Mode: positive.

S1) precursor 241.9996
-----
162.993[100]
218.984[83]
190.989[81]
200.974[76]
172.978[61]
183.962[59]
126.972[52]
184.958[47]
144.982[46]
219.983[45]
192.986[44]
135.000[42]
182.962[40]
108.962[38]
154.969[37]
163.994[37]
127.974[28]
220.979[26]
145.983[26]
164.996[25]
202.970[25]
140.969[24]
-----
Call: Reads as inorganic or metal-containing ion. Confidence 0.80. RT = 16 s

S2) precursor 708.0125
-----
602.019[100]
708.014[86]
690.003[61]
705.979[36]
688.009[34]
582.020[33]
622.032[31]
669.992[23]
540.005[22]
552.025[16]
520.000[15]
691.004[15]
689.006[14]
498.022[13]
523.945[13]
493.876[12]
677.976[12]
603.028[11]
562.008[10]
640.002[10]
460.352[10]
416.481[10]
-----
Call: Precursor loses H2O to 690.003, HF to 688.009. Formula: undetermined. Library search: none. RT = 16 s

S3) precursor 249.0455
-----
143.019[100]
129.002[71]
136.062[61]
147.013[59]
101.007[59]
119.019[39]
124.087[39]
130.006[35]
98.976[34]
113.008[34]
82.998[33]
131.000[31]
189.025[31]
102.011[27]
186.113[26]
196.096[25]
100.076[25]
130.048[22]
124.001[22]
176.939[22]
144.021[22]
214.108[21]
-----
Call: Precursor loses C2H4O2 to 189.025. Formula: undetermined. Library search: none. RT = 18 s

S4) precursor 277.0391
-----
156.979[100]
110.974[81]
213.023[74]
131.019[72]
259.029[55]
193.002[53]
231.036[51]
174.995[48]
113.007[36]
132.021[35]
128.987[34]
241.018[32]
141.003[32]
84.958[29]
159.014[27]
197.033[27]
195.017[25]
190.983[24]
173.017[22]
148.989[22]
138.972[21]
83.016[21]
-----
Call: Precursor loses H2O to 259.029, 2 H2O to 241.018, CH2O2 + H2O to 213.023. Formula: undetermined. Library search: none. RT = 21 s

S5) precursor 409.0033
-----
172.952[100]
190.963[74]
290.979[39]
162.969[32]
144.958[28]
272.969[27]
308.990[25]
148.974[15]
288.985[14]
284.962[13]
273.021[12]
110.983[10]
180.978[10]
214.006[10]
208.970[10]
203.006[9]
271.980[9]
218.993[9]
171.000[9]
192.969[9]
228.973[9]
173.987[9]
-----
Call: Reads as inorganic or metal-containing ion. Confidence 0.65. RT = 32 s

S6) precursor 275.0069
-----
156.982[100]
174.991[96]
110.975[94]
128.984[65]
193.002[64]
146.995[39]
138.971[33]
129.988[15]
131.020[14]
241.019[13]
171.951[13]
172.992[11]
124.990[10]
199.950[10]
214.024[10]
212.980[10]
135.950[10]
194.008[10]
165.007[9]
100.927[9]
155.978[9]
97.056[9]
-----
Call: Reads as metal adduct ion. Confidence 0.84. RT = 36 s

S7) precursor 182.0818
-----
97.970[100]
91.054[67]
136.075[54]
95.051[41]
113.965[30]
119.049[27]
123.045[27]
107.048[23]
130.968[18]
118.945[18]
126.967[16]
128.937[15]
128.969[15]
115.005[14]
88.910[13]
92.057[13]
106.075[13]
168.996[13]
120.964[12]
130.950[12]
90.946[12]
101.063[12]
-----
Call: Best ion formula, uncertain: C9H12NO3+. Much of the strong signal is not assigned to this ion. RT = 40 s

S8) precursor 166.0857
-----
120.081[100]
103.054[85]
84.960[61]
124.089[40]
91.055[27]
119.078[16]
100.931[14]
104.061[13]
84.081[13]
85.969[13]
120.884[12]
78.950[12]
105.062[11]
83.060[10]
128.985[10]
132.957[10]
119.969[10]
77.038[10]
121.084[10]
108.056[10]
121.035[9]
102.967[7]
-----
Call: C9H12NO2+; most likely C9H11NO2 as [M+H]+. No structure assigned. Confidence 0.88. RT = 54 s.
Fragment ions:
120.081 C8H10N+ (loss of CH2O2)
103.054 C8H7+ (loss of CH5NO2)
91.055 C7H7+ (loss of C2H5NO2)
84.081 C5H10N+ (loss of C4H2O2)
Structure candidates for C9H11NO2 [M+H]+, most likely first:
0.23 Phenylalanine, NC(Cc1ccccc1)C(=O)O
0.77 none of these

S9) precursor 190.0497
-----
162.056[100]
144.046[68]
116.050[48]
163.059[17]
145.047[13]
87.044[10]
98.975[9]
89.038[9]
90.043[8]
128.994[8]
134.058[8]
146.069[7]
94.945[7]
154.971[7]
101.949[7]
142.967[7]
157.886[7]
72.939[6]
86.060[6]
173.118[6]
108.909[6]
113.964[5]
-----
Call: C10H8NO3+; most likely C10H7NO3 as [M+H]+. No structure assigned. This scan alone may not settle the call. Confidence 0.86. RT = 170 s.
Fragment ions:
162.056 C9H8NO2+ (loss of CO)
116.050 C8H6N+ (loss of C2H2O3)
89.038 C7H5+
Structure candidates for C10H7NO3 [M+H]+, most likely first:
0.21 Kynurenic acid, O=C(O)c1cc(=O)c2ccccc2[nH]1
0.08 8-hydroxy-2-quinolinecarboxylic acid, O=C(O)c1ccc2cccc(O)c2n1
0.71 none of these

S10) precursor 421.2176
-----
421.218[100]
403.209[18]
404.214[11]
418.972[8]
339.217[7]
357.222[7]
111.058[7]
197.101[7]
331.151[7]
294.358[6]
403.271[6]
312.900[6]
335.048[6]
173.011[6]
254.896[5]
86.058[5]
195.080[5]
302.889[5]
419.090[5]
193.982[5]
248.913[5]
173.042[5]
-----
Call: Precursor loses H2O to 403.209. Formula: undetermined. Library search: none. RT = 176 s

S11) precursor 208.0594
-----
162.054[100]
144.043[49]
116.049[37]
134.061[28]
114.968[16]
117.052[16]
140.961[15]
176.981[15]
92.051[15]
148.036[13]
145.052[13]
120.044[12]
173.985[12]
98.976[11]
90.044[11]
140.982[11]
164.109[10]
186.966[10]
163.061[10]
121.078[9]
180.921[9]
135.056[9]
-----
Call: Best ion formula, uncertain: C10H10NO4+. This scan alone may not settle the call. Confidence 0.88. RT = 177 s.
Fragment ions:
162.054 C9H8NO2+ (loss of CH2O2)
145.052 C9H7NO+•
134.061 C8H8NO+ (loss of C2H2O3)
120.044 C7H6NO+ (loss of C3H4O3)
116.049 C8H6N+ (loss of C2H4O4)

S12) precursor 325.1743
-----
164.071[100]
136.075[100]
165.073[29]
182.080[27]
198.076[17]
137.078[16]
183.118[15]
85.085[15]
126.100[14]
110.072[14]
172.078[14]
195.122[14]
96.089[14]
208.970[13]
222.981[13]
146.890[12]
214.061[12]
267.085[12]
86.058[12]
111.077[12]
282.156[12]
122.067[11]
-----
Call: Best ion formula, uncertain: C16H25N2O5+. This scan alone may not settle the call. Confidence 0.74. RT = 213 s.
Fragment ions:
282.156 C14H22N2O4+•
214.061 C13H10O3+•
198.076 C9H12NO4+
183.118 C14H15+
182.080 C9H12NO3+
164.071 C9H10NO2+
136.075 C8H10NO+

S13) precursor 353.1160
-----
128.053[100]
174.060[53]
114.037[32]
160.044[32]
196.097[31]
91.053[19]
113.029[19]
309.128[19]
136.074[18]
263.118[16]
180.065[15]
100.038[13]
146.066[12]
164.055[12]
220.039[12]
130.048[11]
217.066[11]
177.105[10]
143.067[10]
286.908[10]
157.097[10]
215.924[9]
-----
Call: [M+H]+ of C16H20N2O5S; best candidate, uncertain: Benzylpenicilloic acid, CC1(C)SC(C(NC(=O)Cc2ccccc2)C(=O)O)NC1C(=O)O. Class: Carboxylic acids and derivatives. This scan alone may not settle the call. Confidence 0.64. RT = 227 s.
Fragment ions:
309.128 C15H21N2O3S+ (loss of CO2)
196.097 C10H14NO3+
180.065 C9H10NO3+
164.055 C5H10NO5+
157.097 C7H13N2O2+
128.053 C6H10NS+
114.037 C5H8NS+
91.053 C7H7+
Structure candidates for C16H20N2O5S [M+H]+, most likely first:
0.64 Benzylpenicilloic acid, CC1(C)SC(C(NC(=O)Cc2ccccc2)C(=O)O)NC1C(=O)O
0.06 CC1(C)C(C(=O)O)N2C(=O)C(NC(=O)Cc3ccccc3)C2[SH]1O
0.30 none of these

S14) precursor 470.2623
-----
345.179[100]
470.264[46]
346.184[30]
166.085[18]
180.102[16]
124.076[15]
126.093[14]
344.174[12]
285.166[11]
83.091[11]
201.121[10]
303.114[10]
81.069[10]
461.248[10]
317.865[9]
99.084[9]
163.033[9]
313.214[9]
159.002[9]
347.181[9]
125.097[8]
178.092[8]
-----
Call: Low-mass fragments fit 81.069 C6H9+. Formula: undetermined. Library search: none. RT = 254 s

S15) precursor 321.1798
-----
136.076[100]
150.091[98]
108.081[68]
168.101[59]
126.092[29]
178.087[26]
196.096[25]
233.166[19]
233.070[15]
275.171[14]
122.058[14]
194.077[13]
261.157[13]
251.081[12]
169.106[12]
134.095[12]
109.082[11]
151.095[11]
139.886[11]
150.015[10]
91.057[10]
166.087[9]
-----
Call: C17H25N2O4+; most likely C17H24N2O4 as [M+H]+. No structure assigned. This scan alone may not settle the call. Confidence 0.79. RT = 256 s.
Fragment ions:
196.096 C10H14NO3+
178.087 C10H12NO2+
166.087 C9H12NO2+
150.091 C9H12NO+
136.076 C8H10NO+
126.092 C7H12NO+
108.081 C7H10N+

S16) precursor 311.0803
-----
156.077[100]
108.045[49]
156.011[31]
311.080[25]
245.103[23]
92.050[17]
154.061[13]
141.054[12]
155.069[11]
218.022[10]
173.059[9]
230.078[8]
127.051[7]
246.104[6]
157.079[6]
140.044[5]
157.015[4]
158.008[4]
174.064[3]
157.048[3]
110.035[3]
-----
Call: Likely Sulfadimethoxine, COc1cc(NS(=O)(=O)c2ccc(N)cc2)nc(OC)n1 (C12H14N4O4S, [M+H]+). Confidence 0.77. RT = 259 s.
Fragment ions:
311.080 precursor
245.103 C12H13N4O2+ (loss of H2O2S)
218.022 C6H8N3O4S+ (loss of C6H7N)
156.077 C6H10N3O2+
156.011 C6H6NO2S+
155.069 C6H9N3O2+•
154.061 C6H8N3O2+
141.054 C7H9O3+
127.051 C5H7N2O2+
108.045 C6H6NO+
92.050 C6H6N+
Structure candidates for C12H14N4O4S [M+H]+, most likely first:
0.77 Sulfadimethoxine, COc1cc(NS(=O)(=O)c2ccc(N)cc2)nc(OC)n1
0.09 sulphamoprine, COc1cc(OC)nc(NS(=O)(=O)c2ccc(N)cc2)n1
0.05 Sulfadoxine, COc1ncnc(NS(=O)(=O)c2ccc(N)cc2)c1OC
0.09 none of these

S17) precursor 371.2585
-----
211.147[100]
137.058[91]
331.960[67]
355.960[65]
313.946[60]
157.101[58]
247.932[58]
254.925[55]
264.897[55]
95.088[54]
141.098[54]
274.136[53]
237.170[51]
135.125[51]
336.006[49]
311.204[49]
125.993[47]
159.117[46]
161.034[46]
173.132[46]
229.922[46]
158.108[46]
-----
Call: Best ion formula, uncertain: C24H35O3+. Much of the strong signal is not assigned to this ion. RT = 273 s

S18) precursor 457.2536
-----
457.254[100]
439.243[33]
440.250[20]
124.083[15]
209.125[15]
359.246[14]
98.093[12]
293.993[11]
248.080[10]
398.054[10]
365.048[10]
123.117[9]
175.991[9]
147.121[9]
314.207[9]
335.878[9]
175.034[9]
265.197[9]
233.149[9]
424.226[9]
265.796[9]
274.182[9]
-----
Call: Best ion formula, uncertain: C25H38NaO6+. This scan alone may not settle the call. RT = 286 s

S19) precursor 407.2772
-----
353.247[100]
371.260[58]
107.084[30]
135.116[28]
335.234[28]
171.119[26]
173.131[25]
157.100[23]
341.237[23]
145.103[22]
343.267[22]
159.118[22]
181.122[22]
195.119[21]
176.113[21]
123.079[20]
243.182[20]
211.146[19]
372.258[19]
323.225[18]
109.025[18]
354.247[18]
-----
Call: Ion formula C24H39O5+; adduct and structure open. This scan alone may not settle the call. Much of the strong signal is not assigned to this ion. RT = 289 s

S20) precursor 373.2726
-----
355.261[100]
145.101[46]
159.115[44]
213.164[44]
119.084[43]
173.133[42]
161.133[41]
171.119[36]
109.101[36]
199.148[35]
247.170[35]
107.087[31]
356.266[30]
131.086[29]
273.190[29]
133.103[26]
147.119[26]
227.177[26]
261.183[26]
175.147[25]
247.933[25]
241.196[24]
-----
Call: Ion formula C24H37O3+; adduct and structure open. RT = 290 s

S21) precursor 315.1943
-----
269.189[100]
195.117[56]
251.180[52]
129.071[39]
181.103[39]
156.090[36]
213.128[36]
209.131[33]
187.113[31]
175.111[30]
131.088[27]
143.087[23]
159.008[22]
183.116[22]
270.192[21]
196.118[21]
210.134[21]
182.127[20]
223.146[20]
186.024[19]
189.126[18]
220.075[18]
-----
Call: Ion formula C20H27O3+; adduct and structure open. Much of the strong signal is not assigned to this ion. RT = 310 s

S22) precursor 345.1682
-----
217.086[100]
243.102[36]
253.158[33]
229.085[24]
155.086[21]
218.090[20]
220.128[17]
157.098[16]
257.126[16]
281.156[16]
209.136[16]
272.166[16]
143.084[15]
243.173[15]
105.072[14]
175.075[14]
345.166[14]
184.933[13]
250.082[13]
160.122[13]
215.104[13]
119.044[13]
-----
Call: Ion formula C20H25O5+; adduct and structure open. This scan alone may not settle the call. RT = 311 s

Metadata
Species: Rattus norvegicus
Instrument: maXis
Run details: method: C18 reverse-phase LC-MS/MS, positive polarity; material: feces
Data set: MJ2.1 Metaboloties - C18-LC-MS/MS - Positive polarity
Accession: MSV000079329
